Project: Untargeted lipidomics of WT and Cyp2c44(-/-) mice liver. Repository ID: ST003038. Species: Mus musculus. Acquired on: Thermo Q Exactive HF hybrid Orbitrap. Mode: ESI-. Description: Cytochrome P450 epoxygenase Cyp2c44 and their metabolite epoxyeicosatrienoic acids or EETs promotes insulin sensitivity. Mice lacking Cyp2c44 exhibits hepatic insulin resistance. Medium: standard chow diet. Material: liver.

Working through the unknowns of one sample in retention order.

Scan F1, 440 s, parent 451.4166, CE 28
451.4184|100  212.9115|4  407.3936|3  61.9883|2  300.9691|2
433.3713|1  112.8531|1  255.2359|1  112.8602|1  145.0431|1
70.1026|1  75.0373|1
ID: Tentative composition C29H55O3-. A better scan would help confirm this.

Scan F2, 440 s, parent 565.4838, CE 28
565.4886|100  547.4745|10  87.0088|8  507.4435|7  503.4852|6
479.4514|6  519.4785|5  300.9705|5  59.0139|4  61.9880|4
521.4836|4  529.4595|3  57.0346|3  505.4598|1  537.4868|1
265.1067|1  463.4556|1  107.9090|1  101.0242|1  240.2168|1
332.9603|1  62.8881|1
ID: Losses from the precursor: H2O to 547.4745, CH2O2 to 519.4785. Tentative formulas, best first: C35H65O5-, score 0.95. If C35H65O5-: assigned ions: 547.4745 C35H63O4-, 507.4435 C32H59O4-, 503.4852 C34H63O2-, 87.0088 C3H3O3-.

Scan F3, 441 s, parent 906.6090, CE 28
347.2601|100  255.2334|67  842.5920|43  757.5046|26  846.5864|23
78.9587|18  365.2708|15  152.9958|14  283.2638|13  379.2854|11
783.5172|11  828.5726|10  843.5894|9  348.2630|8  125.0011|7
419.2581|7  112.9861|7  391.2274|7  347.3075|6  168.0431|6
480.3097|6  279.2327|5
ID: Losses from the precursor: C2H4O2 to 846.5864, CH2O2 + H2O to 842.5920.
